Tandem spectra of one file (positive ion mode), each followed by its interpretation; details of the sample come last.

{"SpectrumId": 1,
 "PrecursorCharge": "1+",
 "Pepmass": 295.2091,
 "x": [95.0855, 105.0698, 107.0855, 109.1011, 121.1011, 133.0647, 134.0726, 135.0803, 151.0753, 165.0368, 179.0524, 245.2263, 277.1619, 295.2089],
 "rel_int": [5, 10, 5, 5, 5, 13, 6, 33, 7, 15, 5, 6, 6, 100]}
By mass alone: 135.0803 C9H11O+, 121.1011 C9H13+, 109.1011 C8H13+, 107.0855 C8H11+, 105.0698 C8H9+, 95.0855 C7H11+. Elutes at 633 s.

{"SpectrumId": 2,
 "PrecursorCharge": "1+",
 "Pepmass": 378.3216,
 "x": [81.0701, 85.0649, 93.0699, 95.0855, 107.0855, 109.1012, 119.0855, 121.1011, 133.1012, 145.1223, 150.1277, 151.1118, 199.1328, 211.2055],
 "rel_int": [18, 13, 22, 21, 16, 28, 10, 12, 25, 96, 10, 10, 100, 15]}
Tentative formulas, best first: C20H44NO5+, score 0.69. If C20H44NO5+: fragments: 199.1328 C11H19O3+, 151.1118 C10H15O+, 150.1277 C10H16N+, 145.1223 C8H17O2+, 133.1012 C10H13+, 121.1011 C9H13+, 119.0855 C9H11+, 109.1012 C8H13+, 107.0855 C8H11+, 95.0855 C7H11+, 93.0699 C7H9+, 85.0649 C5H9O+, 81.0701 C6H9+. Elutes at 624 s.

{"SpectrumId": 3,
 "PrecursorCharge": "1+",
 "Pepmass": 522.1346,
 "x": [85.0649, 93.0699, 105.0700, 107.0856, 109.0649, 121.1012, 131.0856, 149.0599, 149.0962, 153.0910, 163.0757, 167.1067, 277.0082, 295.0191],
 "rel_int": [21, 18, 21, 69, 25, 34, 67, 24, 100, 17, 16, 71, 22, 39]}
By mass alone: 167.1067 C10H15O2+, 153.0910 C9H13O2+, 149.0962 C10H13O+, 131.0856 C10H11+, 121.1012 C9H13+, 109.0649 C7H9O+, 107.0856 C8H11+, 105.0700 C8H9+, 93.0699 C7H9+, 85.0649 C5H9O+. Elutes at 629 s.

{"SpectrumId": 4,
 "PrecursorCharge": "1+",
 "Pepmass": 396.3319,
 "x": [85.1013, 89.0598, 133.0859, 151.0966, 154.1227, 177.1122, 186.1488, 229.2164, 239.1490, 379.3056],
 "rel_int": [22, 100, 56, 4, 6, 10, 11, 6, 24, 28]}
Tentatively 2-[2-[2-[2-(2-decoxyethoxy)ethoxy]ethoxy]ethoxy]ethanol, CCCCCCCCCCOCCOCCOCCOCCOCCO or a related isomer (C20H42O6, [M+NH4]+). Estimated probability 0.51. Elutes at 626 s.
Chance of each structure for C20H42O6 [M+NH4]+: 2-[2-[2-[2-(2-decoxyethoxy)ethoxy]ethoxy]ethoxy]ethanol, CCCCCCCCCCOCCOCCOCCOCCOCCO, p=0.51 | CCCCC(C)CCCCOCCOCCOCCOCCOCCO, p=0.06 | CCCCCCC(C)CCOCCOCCOCCOCCOCCO, p=0.05 | CC(C)CCCCCCCOCCOCCOCCOCCOCCO, p=0.04 | CCCCCC(C)CCCOCCOCCOCCOCCOCCO, p=0.04 | none of these, p=0.30
Annotated peaks: 85.1013 C6H13+ | 89.0598 C4H9O2+ | 133.0859 C6H13O3+ | 151.0966 C6H15O4+ | 154.1227 C9H16NO+ | 177.1122 C8H17O4+ | 186.1488 C10H20NO2+ | 239.1490 C10H23O6+ | 379.3056 C20H43O6+ loss of NH3

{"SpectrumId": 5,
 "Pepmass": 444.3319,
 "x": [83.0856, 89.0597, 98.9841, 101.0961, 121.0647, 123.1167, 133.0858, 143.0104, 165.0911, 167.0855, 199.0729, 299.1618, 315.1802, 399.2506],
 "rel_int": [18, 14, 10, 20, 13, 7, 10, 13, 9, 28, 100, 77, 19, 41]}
Composition C24H46NO6+; not identified further. Some main peaks are unassigned, so the spectrum may be mixed. Elutes at 630 s.

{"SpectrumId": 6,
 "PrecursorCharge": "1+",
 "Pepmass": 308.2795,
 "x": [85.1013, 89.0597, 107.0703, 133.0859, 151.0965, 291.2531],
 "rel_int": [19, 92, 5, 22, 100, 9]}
Tentatively 2-[2-(2-decoxyethoxy)ethoxy]ethanol, CCCCCCCCCCOCCOCCOCCO or a related isomer (C16H34O4, [M+NH4]+). Estimated probability 0.56. Elutes at 625 s.
Chance of each structure for C16H34O4 [M+NH4]+: 2-[2-(2-decoxyethoxy)ethoxy]ethanol, CCCCCCCCCCOCCOCCOCCO, p=0.56 | 2-[2-[2-(8-methylnonoxy)ethoxy]ethoxy]ethanol, CC(C)CCCCCCCOCCOCCOCCO, p=0.11 | none of these, p=0.33
Annotated peaks: 85.1013 C6H13+ | 107.0703 C4H11O3+ | 151.0965 C6H15O4+ | 291.2531 C16H35O4+ loss of NH3

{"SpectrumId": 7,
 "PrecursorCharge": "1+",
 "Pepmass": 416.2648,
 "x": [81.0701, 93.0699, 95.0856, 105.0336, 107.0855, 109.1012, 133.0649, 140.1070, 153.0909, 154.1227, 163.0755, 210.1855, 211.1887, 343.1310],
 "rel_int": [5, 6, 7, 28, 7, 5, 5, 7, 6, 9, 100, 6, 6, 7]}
Best ion formula, uncertain: C21H38NO7+. Another ion of the same compound would help confirm this. Estimated probability 0.70. Elutes at 622 s.
Annotated peaks: 81.0701 C6H9+ | 93.0699 C7H9+ | 95.0856 C7H11+ | 105.0336 C7H5O+ | 107.0855 C8H11+ | 109.1012 C8H13+ | 133.0649 C9H9O+ | 140.1070 C8H14NO+ | 153.0909 C9H13O2+ | 154.1227 C9H16NO+ | 163.0755 C10H11O2+ | 210.1855 C13H24NO+

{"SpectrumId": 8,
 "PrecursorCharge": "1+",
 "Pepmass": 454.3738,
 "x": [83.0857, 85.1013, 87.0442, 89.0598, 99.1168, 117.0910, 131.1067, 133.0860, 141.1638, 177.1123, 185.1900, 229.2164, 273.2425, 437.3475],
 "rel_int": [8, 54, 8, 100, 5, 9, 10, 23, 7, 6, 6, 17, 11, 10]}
Tentatively CCCCCCCCCCCOCCOCCOCCOCCOCCOCCO or a related isomer (C23H48O7, [M+NH4]+). Estimated probability 0.51. Elutes at 637 s.
Annotated peaks: 83.0857 C6H11+ | 85.1013 C6H13+ | 87.0442 C4H7O2+ | 89.0598 C4H9O2+ | 99.1168 C7H15+ | 117.0910 C6H13O2+ | 131.1067 C7H15O2+ | 133.0860 C6H13O3+ | 141.1638 C10H21+ | 177.1123 C8H17O4+ | 185.1900 C12H25O+ | 229.2164 C14H29O2+ | 437.3475 C23H49O7+ loss of NH3

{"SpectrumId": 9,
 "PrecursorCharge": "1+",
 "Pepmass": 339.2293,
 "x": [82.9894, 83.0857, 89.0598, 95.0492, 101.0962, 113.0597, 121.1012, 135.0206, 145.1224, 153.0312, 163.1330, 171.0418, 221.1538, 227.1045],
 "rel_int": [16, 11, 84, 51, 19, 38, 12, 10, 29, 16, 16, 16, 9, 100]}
Best ion formula, uncertain: C16H36O5P+. This scan alone may not settle the call. Estimated probability 0.86. Elutes at 631 s.
Annotated peaks: 82.9894 H4O3P+ | 83.0857 C6H11+ | 89.0598 C4H9O2+ | 95.0492 C6H7O+ | 101.0962 C6H13O+ | 113.0597 C6H9O2+ | 121.1012 C9H13+ | 135.0206 C4H8O3P+ | 145.1224 C8H17O2+ | 153.0312 C4H10O4P+ | 171.0418 C4H12O5P+ | 221.1538 C14H21O2+ | 227.1045 C8H20O5P+

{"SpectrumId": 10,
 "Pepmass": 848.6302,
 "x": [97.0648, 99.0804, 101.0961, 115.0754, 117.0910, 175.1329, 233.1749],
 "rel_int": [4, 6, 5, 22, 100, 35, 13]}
[M+NH4]+ of C42H86O15, probably CC(O)COC(C)COC(C)COC(C)COC(C)COC(C)COC(C)COC(C)COC(C)COC(C)COC(C)COC(C)COC(C)COC(C)CO. Likely class: Organooxygen compounds. Estimated probability 0.78. Elutes at 623 s.
Chance of each structure for C42H86O15 [M+NH4]+: CC(O)COC(C)COC(C)COC(C)COC(C)COC(C)COC(C)COC(C)COC(C)COC(C)COC(C)COC(C)COC(C)COC(C)CO, p=0.78 | none of these, p=0.22
Annotated peaks: 97.0648 C6H9O+ | 99.0804 C6H11O+ | 101.0961 C6H13O+ | 115.0754 C6H11O2+ | 117.0910 C6H13O2+ | 175.1329 C9H19O3+ | 233.1749 C12H25O4+

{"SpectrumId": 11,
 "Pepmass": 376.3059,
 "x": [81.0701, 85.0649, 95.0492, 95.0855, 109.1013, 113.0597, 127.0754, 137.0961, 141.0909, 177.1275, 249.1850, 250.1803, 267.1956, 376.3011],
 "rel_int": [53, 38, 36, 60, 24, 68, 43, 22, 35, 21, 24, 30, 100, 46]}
Best ion formula, uncertain: C20H42NO5+. Estimated probability 0.80. Elutes at 625 s.
Annotated peaks: 81.0701 C6H9+ | 85.0649 C5H9O+ | 95.0492 C6H7O+ | 95.0855 C7H11+ | 109.1013 C8H13+ | 113.0597 C6H9O2+ | 127.0754 C7H11O2+ | 137.0961 C9H13O+ | 141.0909 C8H13O2+ | 177.1275 C12H17O+

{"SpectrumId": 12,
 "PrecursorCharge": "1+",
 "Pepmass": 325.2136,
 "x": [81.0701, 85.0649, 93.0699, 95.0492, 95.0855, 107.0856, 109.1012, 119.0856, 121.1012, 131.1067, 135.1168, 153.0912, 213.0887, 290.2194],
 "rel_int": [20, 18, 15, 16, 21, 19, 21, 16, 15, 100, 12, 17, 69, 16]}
By mass alone: 153.0912 C9H13O2+, 135.1168 C10H15+, 131.1067 C7H15O2+, 121.1012 C9H13+, 119.0856 C9H11+, 109.1012 C8H13+, 107.0856 C8H11+, 95.0855 C7H11+, 95.0492 C6H7O+, 93.0699 C7H9+, 85.0649 C5H9O+, 81.0701 C6H9+. Tentative formulas, best first: C15H34O5P+, score 0.11. Elutes at 614 s.

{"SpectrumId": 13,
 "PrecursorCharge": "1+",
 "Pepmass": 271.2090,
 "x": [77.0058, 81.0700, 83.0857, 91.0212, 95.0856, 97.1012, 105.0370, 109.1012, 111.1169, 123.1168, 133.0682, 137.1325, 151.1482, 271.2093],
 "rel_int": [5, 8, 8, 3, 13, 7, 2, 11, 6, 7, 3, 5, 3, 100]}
C16H31OS+; most likely C16H30OS as [M+H]+. No structure assigned. Estimated probability 0.88. Elutes at 627 s.
Annotated peaks: 77.0058 C2H5OS+ | 81.0700 C6H9+ | 83.0857 C6H11+ | 91.0212 C3H7OS+ | 95.0856 C7H11+ | 97.1012 C7H13+ | 105.0370 C4H9OS+ | 109.1012 C8H13+ | 111.1169 C8H15+ | 123.1168 C9H15+ | 133.0682 C6H13OS+ | 137.1325 C10H17+ | 151.1482 C11H19+ | 271.2093 precursor

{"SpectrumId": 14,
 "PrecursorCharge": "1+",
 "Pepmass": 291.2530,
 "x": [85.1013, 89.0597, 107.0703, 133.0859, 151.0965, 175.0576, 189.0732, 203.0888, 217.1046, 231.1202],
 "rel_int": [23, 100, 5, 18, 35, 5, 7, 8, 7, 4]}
Tentatively 2-[2-(2-decoxyethoxy)ethoxy]ethanol, CCCCCCCCCCOCCOCCOCCO or a related isomer (C16H34O4, [M+H]+). Estimated probability 0.55. Elutes at 626 s.
Chance of each structure for C16H34O4 [M+H]+: 2-[2-(2-decoxyethoxy)ethoxy]ethanol, CCCCCCCCCCOCCOCCOCCO, p=0.55 | 2-[2-[2-(8-methylnonoxy)ethoxy]ethoxy]ethanol, CC(C)CCCCCCCOCCOCCOCCO, p=0.07 | 2-[2-[2-(3-methylnonoxy)ethoxy]ethoxy]ethanol, CCCCCCC(C)CCOCCOCCOCCO, p=0.03 | 2-[2-[2-(7-methylnonoxy)ethoxy]ethoxy]ethanol, CCC(C)CCCCCCOCCOCCOCCO, p=0.03 | none of these, p=0.32
Annotated peaks: 85.1013 C6H13+ | 107.0703 C4H11O3+ | 151.0965 C6H15O4+

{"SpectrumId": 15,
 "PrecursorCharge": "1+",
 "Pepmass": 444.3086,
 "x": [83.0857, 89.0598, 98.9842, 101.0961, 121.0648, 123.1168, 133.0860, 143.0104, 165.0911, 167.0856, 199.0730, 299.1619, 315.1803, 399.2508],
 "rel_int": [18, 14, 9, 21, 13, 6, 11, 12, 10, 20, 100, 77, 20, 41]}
C20H47NO7P+; most likely C20H43O7P as [M+NH4]+. No structure assigned. Estimated probability 0.80. Elutes at 630 s.
Annotated peaks: 83.0857 C6H11+ | 89.0598 C4H9O2+ | 98.9842 H4O4P+ | 101.0961 C6H13O+ | 121.0648 C8H9O+ | 123.1168 C9H15+ | 133.0860 C6H13O3+ | 143.0104 C2H8O5P+ | 165.0911 C10H13O2+ | 167.0856 C13H11+ | 199.0730 C6H16O5P+ | 299.1619 C12H28O6P+ | 399.2508 C18H40O7P+ loss of C2H7N

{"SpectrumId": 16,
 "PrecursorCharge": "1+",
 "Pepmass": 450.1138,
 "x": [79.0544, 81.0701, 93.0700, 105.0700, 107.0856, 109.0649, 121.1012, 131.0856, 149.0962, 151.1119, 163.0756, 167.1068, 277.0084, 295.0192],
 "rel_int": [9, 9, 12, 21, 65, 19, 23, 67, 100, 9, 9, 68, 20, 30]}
By mass alone: 167.1068 C10H15O2+, 151.1119 C10H15O+, 149.0962 C10H13O+, 131.0856 C10H11+, 121.1012 C9H13+, 109.0649 C7H9O+, 107.0856 C8H11+, 105.0700 C8H9+, 93.0700 C7H9+, 81.0701 C6H9+, 79.0544 C6H7+. Tentative formulas, best first: C28H17FNO4+, score 0.51. The first would be C28H16FNO4 as [M+H]+. Elutes at 632 s.

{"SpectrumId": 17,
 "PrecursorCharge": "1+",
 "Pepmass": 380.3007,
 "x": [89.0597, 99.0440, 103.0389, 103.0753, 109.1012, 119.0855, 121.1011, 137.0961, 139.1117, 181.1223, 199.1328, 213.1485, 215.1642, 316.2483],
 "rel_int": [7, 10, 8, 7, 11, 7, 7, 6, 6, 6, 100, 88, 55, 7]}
C19H42NO6+; most likely C19H38O6 as [M+NH4]+. No structure assigned. Some main peaks are unassigned, so the spectrum may be mixed. Elutes at 631 s.

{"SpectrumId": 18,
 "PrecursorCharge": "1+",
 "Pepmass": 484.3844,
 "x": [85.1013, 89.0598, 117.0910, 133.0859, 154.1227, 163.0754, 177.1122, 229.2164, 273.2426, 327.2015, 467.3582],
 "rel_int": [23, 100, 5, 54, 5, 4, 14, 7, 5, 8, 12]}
Tentatively CCCCCCCCCCOCCOCCOCCOCCOCCOCCOCCO or a related isomer (C24H50O8, [M+NH4]+). Likely class: Organooxygen compounds. Estimated probability 0.65. Elutes at 624 s.
Chance of each structure for C24H50O8 [M+NH4]+: CCCCCCCCCCOCCOCCOCCOCCOCCOCCOCCO, p=0.65 | none of these, p=0.35
Annotated peaks: 85.1013 C6H13+ | 89.0598 C4H9O2+ | 117.0910 C6H13O2+ | 133.0859 C6H13O3+ | 154.1227 C9H16NO+ | 163.0754 C10H11O2+ | 177.1122 C8H17O4+ | 229.2164 C14H29O2+ | 327.2015 C14H31O8+ | 467.3582 C24H51O8+ loss of NH3

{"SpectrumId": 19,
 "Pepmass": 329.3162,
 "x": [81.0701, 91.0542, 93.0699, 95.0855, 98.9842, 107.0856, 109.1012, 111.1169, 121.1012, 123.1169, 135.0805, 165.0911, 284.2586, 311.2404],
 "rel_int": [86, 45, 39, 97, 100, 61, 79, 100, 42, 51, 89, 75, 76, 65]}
Best ion formula, uncertain: C19H41N2O2+. The call may need more than this one scan. Estimated probability 0.72. Elutes at 621 s.
Annotated peaks: 81.0701 C6H9+ | 91.0542 C7H7+ | 93.0699 C7H9+ | 95.0855 C7H11+ | 107.0856 C8H11+ | 109.1012 C8H13+ | 111.1169 C8H15+ | 121.1012 C9H13+ | 123.1169 C9H15+ | 135.0805 C9H11O+ | 284.2586 C17H34NO2+ loss of C2H7N

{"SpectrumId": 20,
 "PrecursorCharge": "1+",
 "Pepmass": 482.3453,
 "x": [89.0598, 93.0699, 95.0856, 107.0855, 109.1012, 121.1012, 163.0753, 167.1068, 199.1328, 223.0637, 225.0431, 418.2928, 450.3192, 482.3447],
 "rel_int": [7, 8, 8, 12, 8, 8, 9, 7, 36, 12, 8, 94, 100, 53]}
Best ion formula, uncertain: C25H49NNaO6+. Another ion of the same compound would help confirm this. Estimated probability 0.77. Elutes at 617 s.
Annotated peaks: 93.0699 C7H9+ | 95.0856 C7H11+ | 107.0855 C8H11+ | 109.1012 C8H13+ | 121.1012 C9H13+ | 163.0753 C10H11O2+ | 167.1068 C10H15O2+ | 199.1328 C11H19O3+ | 450.3192 C24H45NNaO5+ loss of CH4O | 482.3447 precursor

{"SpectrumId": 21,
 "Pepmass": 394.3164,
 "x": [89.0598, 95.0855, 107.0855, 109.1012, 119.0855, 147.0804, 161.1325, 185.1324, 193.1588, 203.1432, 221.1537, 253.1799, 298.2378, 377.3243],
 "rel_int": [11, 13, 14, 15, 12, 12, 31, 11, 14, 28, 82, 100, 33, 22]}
Best ion formula, uncertain: C20H44NO6+. Another ion of the same compound would help confirm this. Estimated probability 0.68. Elutes at 617 s.
Annotated peaks: 89.0598 C4H9O2+ | 95.0855 C7H11+ | 107.0855 C8H11+ | 109.1012 C8H13+ | 119.0855 C9H11+ | 147.0804 C10H11O+ | 161.1325 C12H17+ | 185.1324 C14H17+ | 193.1588 C13H21O+ | 203.1432 C14H19O+ | 298.2378 C17H32NO3+ loss of C3H12O3

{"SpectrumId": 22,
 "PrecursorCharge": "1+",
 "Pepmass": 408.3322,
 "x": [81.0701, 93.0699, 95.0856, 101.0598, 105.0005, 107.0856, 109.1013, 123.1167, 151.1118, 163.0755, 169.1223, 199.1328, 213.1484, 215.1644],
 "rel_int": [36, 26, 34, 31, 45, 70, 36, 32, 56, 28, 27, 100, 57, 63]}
C21H46NO6+; most likely C21H42O6 as [M+NH4]+. No structure assigned. This scan alone may not settle the call. Estimated probability 0.92. Elutes at 632 s.
Annotated peaks: 81.0701 C6H9+ | 93.0699 C7H9+ | 95.0856 C7H11+ | 101.0598 C5H9O2+ | 107.0856 C8H11+ | 109.1013 C8H13+ | 123.1167 C9H15+ | 151.1118 C10H15O+ | 163.0755 C10H11O2+ | 169.1223 C10H17O2+ | 199.1328 C11H19O3+ | 213.1484 C12H21O3+ | 215.1644 C12H23O3+

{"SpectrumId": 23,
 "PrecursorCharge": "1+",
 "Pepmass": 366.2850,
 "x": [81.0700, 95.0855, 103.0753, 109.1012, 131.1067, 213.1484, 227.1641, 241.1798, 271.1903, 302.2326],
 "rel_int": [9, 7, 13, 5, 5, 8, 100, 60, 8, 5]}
Best ion formula, uncertain: C18H40NO6+. This scan alone may not settle the call. Some main peaks are unassigned, so the spectrum may be mixed. Elutes at 614 s.

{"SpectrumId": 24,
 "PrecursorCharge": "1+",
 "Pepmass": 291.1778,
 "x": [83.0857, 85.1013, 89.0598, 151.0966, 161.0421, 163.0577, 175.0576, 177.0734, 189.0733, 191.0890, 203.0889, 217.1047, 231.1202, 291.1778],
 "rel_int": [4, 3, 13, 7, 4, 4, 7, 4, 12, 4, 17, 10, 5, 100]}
Best ion formula, uncertain: C18H27OS+. Estimated probability 0.90. Elutes at 621 s.
Annotated peaks: 83.0857 C6H11+ | 85.1013 C6H13+ | 161.0421 C10H9S+ | 163.0577 C10H11S+ | 175.0576 C11H11S+ | 177.0734 C11H13S+ | 189.0733 C12H13S+ | 191.0890 C12H15S+ | 203.0889 C13H15S+ loss of C5H12O | 217.1047 C14H17S+ loss of C4H10O | 231.1202 C15H19S+ loss of C3H8O | 291.1778 precursor

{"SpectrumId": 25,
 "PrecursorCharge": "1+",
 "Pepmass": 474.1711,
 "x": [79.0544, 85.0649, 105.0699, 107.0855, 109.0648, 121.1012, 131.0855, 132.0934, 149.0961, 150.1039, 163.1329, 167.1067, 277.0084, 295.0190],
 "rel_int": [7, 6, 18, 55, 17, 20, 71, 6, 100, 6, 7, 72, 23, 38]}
By mass alone: 167.1067 C10H15O2+, 163.1329 C8H19O3+, 149.0961 C10H13O+, 131.0855 C10H11+, 121.1012 C9H13+, 109.0648 C7H9O+, 107.0855 C8H11+, 105.0699 C8H9+, 85.0649 C5H9O+, 79.0544 C6H7+. Elutes at 631 s.

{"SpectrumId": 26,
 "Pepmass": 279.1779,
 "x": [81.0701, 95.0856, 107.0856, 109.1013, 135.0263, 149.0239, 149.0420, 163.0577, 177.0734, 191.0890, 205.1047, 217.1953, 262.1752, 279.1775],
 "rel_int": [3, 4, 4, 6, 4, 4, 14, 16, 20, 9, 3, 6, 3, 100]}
Best ion formula, uncertain: C17H27OS+. Estimated probability 0.81. Elutes at 630 s.
Annotated peaks: 81.0701 C6H9+ | 95.0856 C7H11+ | 107.0856 C8H11+ | 109.1013 C8H13+ | 135.0263 C8H7S+ | 149.0420 C9H9S+ | 163.0577 C10H11S+ | 177.0734 C11H13S+ | 191.0890 C12H15S+ loss of C5H12O | 205.1047 C13H17S+ loss of C4H10O | 217.1953 C16H25+ loss of CH2OS | 262.1752 C17H26S+• | 279.1775 precursor

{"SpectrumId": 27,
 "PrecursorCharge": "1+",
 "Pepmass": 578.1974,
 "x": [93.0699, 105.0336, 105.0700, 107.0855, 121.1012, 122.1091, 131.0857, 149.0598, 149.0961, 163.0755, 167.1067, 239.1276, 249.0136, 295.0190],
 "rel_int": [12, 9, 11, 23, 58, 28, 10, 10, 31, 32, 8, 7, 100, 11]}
By mass alone: 167.1067 C10H15O2+, 149.0961 C10H13O+, 131.0857 C10H11+, 121.1012 C9H13+, 107.0855 C8H11+, 105.0700 C8H9+, 93.0699 C7H9+. Tentative formulas, best first: C22H38NNaO13P+, score 0.24. Elutes at 634 s.

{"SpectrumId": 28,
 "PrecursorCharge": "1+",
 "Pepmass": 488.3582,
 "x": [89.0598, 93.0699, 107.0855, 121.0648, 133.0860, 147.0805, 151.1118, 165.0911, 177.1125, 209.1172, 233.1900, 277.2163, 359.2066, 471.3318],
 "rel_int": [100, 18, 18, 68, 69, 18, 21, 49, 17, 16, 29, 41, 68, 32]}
[M+NH4]+ of C26H46O7; best candidate, uncertain: CC(C)(C)CC(C)(C)c1ccc(OCCOCCOCCOCCOCCOCCO)cc1. Likely class: Benzene and substituted derivatives. Estimated probability 0.51. Elutes at 629 s.
Chance of each structure for C26H46O7 [M+NH4]+: CC(C)(C)CC(C)(C)c1ccc(OCCOCCOCCOCCOCCOCCO)cc1, p=0.51 | none of these, p=0.49
Annotated peaks: 93.0699 C7H9+ | 107.0855 C8H11+ | 121.0648 C8H9O+ | 147.0805 C10H11O+ | 151.1118 C10H15O+ | 165.0911 C10H13O2+ | 209.1172 C12H17O3+ | 233.1900 C16H25O+ | 359.2066 C18H31O7+ | 471.3318 C26H47O7+ loss of NH3

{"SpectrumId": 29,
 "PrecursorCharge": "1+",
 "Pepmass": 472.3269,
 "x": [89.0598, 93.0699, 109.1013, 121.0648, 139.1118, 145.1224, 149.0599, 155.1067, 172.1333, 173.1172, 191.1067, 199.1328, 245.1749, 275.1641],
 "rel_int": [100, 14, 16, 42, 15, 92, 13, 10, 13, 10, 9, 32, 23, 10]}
C25H46NO7+; most likely C25H42O7 as [M+NH4]+. No structure assigned. Estimated probability 0.72. Elutes at 627 s.
Annotated peaks: 93.0699 C7H9+ | 109.1013 C8H13+ | 121.0648 C8H9O+ | 139.1118 C9H15O+ | 145.1224 C8H17O2+ | 149.0599 C9H9O2+ | 155.1067 C9H15O2+ | 172.1333 C9H18NO2+ | 173.1172 C9H17O3+ | 191.1067 C12H15O2+ | 199.1328 C11H19O3+ | 245.1749 C13H25O4+

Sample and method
Source given for the study: environmental samples
MS platform: Q Exactive
Study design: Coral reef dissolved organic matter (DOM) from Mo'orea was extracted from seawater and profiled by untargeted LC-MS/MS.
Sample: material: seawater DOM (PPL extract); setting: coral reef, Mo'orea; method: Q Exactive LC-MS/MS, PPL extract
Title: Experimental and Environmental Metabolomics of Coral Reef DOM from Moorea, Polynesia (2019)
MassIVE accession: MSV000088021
